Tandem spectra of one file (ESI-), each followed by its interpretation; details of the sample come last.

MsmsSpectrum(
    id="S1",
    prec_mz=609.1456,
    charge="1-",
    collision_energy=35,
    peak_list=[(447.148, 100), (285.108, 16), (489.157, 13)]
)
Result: Ion formula C27H29O16-; adduct and structure open. A better scan would help confirm this. Eluted at 36.1 min.

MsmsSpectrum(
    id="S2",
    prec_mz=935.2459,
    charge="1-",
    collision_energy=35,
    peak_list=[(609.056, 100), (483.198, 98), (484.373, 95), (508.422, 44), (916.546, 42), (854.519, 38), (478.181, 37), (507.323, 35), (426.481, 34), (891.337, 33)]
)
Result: Ion formula probably C42H47O24-. A better scan would help confirm this. Much of the strong signal is not assigned to this ion. Eluted at 36.1 min.

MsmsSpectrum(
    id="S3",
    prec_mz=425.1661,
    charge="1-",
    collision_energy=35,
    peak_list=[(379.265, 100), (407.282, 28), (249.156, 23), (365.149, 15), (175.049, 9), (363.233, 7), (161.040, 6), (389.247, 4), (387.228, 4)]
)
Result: Ion formula probably C17H29O12-. A better scan would help confirm this. Much of the strong signal is not assigned to this ion. Eluted at 36.1 min.

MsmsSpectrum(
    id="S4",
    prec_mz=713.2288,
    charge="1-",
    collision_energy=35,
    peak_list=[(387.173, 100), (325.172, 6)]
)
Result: Formula candidates: C37H37N4O9S- (score 0.14, explains 73%). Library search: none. Eluted at 36.1 min.

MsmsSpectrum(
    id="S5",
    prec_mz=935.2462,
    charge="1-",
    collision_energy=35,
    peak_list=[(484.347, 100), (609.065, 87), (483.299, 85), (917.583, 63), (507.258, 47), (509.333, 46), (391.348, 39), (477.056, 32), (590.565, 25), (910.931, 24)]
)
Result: Ion formula probably C42H47O24-. A better scan would help confirm this. Much of the strong signal is not assigned to this ion. Eluted at 36.1 min.

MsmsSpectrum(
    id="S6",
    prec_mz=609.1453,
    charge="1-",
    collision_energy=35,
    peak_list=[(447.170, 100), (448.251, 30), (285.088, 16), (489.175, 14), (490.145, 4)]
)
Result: Ion formula C27H29O16-; adduct and structure open. A better scan would help confirm this. Eluted at 36.2 min.

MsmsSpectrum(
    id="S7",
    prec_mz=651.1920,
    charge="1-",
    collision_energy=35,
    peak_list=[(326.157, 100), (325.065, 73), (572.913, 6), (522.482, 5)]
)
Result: Ion formula probably C30H35O16-. A better scan would help confirm this. Eluted at 36.3 min.

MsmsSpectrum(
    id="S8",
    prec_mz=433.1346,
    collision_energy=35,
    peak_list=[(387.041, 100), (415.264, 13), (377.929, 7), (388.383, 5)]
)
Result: Ion formula probably C18H25O12-. Much of the strong signal is not assigned to this ion. Eluted at 36.3 min.

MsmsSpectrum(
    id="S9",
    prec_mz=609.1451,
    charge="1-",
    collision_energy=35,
    peak_list=[(447.167, 100, "C23H27O9- (loss of C4H2O7)"), (489.228, 20), (285.142, 17)]
)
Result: Ion formula C27H29O16-; adduct and structure open. A better scan would help confirm this. Eluted at 36.4 min.
Possible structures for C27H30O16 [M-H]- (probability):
RUTIN, CC1OC(OCC2OC(Oc3c(-c4ccc(O)c(O)c4)oc4cc(O)cc(O)c4c3=O)C(O)C(O)C2O)C(O)C(O)C1O, p=0.21
Cyanidin-3,5-di-O-glucoside, [O-]c1cc(-c2[o+]c3cc(O)cc(OC4OC(CO)C(O)C(O)C4O)c3cc2OC2OC(CO)C(O)C(O)C2O)ccc1O, p=0.04
CC1OC(OC2C(Oc3c(O)cc4oc(-c5ccc(O)cc5)c(O)c(=O)c4c3O)OC(CO)C(O)C2O)C(O)C(O)C1O, p=0.03
CC(O)C1OC(OCC(O)C2OC(Oc3c(-c4ccc(O)c(O)c4)oc4cc(O)cc(O)c4c3=O)C(O)C2O)C(O)C1O, p=0.03
not listed, p=0.69

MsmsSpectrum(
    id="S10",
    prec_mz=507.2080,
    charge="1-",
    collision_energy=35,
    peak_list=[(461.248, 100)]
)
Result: Ion formula probably C22H35O13-. A better scan would help confirm this. Much of the strong signal is not assigned to this ion. Eluted at 36.4 min.

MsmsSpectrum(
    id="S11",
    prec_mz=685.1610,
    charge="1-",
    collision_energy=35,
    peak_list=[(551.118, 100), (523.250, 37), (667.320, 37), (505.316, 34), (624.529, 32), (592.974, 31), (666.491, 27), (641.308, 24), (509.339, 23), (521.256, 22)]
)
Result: Ion formula probably C29H33O19-. Much of the strong signal is not assigned to this ion. Eluted at 36.5 min.

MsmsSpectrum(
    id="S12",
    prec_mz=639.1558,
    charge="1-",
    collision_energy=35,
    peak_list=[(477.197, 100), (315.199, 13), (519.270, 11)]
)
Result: Ion formula probably C28H31O17-. This ion alone may not settle the call. Much of the strong signal is not assigned to this ion. Eluted at 36.5 min.

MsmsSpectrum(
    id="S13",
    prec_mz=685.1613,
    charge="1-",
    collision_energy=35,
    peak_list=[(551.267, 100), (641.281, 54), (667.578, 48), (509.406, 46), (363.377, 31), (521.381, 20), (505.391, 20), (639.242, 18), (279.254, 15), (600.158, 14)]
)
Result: Ion formula probably C29H33O19-. Much of the strong signal is not assigned to this ion. Eluted at 36.5 min.

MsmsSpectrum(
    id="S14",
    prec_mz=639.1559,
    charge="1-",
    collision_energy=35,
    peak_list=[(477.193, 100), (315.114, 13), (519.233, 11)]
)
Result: Ion formula probably C28H31O17-. This ion alone may not settle the call. Much of the strong signal is not assigned to this ion. Eluted at 36.5 min.

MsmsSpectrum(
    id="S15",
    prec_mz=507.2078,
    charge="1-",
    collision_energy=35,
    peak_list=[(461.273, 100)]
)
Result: Ion formula probably C22H35O13-. A better scan would help confirm this. Much of the strong signal is not assigned to this ion. Eluted at 36.5 min.

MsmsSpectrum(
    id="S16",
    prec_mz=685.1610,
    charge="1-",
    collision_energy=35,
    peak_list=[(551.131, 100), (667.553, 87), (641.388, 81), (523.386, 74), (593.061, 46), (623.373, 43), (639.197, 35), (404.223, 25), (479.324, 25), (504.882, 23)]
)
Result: Ion formula probably C29H33O19-. Much of the strong signal is not assigned to this ion. Eluted at 36.5 min.

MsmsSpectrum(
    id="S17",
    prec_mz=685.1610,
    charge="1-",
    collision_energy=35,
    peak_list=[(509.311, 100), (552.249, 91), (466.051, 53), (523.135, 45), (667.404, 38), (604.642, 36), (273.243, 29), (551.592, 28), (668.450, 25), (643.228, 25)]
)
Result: Ion formula probably C29H33O19-. Much of the strong signal is not assigned to this ion. Eluted at 36.5 min.

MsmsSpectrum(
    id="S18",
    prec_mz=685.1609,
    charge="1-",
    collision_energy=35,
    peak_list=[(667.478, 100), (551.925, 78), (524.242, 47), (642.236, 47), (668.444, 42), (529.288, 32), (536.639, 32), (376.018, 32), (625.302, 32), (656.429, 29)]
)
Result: Ion formula probably C29H33O19-. Much of the strong signal is not assigned to this ion. Eluted at 36.5 min.

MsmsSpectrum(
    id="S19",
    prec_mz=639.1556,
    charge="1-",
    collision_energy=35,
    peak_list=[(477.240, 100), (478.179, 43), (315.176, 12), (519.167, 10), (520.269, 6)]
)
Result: Ion formula probably C28H31O17-. This ion alone may not settle the call. Much of the strong signal is not assigned to this ion. Eluted at 36.6 min.

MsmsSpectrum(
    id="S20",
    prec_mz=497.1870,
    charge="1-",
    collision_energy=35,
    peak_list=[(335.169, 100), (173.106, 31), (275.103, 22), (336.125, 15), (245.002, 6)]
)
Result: Formula candidates: C23H34N2O6PS- (score 0.20, explains 91%). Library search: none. Eluted at 36.6 min.

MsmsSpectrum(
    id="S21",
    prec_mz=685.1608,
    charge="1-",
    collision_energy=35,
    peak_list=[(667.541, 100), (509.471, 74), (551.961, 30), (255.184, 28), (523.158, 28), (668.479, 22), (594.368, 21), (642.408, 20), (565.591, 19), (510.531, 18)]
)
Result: Ion formula probably C29H33O19-. Much of the strong signal is not assigned to this ion. Eluted at 36.6 min.

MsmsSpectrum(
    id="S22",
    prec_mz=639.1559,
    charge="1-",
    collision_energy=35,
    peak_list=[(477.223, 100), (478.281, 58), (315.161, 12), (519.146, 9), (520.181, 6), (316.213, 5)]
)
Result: Ion formula probably C28H31O17-. This ion alone may not settle the call. Much of the strong signal is not assigned to this ion. Eluted at 36.6 min.

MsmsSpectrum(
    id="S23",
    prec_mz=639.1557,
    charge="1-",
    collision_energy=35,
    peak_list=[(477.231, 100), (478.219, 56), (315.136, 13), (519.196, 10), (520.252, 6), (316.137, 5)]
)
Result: Ion formula probably C28H31O17-. This ion alone may not settle the call. Much of the strong signal is not assigned to this ion. Eluted at 36.6 min.

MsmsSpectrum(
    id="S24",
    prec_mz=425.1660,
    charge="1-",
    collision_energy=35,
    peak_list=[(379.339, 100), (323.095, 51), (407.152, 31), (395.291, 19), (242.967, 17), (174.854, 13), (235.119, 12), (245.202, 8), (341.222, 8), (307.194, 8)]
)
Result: Ion formula C17H29O12-; adduct and structure open. A better scan would help confirm this. Much of the strong signal is not assigned to this ion. Eluted at 36.6 min.

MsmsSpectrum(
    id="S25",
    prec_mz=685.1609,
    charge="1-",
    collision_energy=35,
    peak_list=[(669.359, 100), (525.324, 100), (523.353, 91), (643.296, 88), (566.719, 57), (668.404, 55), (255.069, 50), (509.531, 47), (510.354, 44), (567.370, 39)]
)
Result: Ion formula probably C29H33O19-. Much of the strong signal is not assigned to this ion. Eluted at 36.6 min.

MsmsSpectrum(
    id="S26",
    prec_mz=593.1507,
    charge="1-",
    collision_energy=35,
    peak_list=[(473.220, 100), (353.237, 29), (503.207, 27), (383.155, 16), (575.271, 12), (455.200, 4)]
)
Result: Ion formula probably C27H29O15-. A better scan would help confirm this. Much of the strong signal is not assigned to this ion. Eluted at 36.6 min.

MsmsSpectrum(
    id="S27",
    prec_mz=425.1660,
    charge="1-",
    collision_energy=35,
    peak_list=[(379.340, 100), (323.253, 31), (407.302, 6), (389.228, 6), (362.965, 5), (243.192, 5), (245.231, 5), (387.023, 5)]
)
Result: Ion formula C17H29O12-; adduct and structure open. A better scan would help confirm this. Much of the strong signal is not assigned to this ion. Eluted at 36.6 min.

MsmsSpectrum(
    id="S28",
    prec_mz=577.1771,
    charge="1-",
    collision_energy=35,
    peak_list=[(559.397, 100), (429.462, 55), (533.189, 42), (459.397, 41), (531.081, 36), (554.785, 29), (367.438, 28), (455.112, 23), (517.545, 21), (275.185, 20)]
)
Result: Ion formula probably C24H33O16-. Much of the strong signal is not assigned to this ion. Eluted at 36.7 min.

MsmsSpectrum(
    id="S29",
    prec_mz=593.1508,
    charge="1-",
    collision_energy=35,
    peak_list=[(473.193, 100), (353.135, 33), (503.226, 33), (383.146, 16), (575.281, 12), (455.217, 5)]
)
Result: Ion formula probably C27H29O15-. A better scan would help confirm this. Much of the strong signal is not assigned to this ion. Eluted at 36.7 min.

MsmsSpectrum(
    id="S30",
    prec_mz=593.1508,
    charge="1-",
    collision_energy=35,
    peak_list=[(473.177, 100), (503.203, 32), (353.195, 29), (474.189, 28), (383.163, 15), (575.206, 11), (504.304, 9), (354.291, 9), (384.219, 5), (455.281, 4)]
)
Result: Ion formula probably C27H29O15-. A better scan would help confirm this. Much of the strong signal is not assigned to this ion. Eluted at 36.7 min.

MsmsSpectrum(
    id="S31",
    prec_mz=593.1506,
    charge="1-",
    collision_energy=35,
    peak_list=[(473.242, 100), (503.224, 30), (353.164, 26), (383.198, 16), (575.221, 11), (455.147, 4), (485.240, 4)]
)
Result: Ion formula probably C27H29O15-. A better scan would help confirm this. Much of the strong signal is not assigned to this ion. Eluted at 36.7 min.

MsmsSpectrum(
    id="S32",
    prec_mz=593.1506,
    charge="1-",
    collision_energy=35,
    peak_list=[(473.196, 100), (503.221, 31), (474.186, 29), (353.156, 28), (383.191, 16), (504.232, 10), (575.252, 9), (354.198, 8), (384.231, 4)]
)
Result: Ion formula probably C27H29O15-. A better scan would help confirm this. Much of the strong signal is not assigned to this ion. Eluted at 36.7 min.

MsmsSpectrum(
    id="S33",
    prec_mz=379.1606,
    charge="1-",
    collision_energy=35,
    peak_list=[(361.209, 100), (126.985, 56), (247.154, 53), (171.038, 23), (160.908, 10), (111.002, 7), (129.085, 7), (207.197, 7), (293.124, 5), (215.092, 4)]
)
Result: Ion formula probably C16H27O10-. This ion alone may not settle the call. Much of the strong signal is not assigned to this ion. Eluted at 36.8 min.

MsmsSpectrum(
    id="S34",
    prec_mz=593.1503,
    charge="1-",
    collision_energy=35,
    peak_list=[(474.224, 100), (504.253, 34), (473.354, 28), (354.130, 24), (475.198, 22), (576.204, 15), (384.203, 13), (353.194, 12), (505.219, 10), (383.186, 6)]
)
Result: Ion formula probably C27H29O15-. A better scan would help confirm this. Much of the strong signal is not assigned to this ion. Eluted at 36.8 min.

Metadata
Listed for the study as a whole: Petroselinum crispum, blank sample
Mass spectrometer: LTQ-FT (Thermo Fisher Scientific)
Sample metadata: tissue: shoot; organism: Petroselinum crispum; cultivar: Paramount
Data set: LC-MS analysis of parsley
Repository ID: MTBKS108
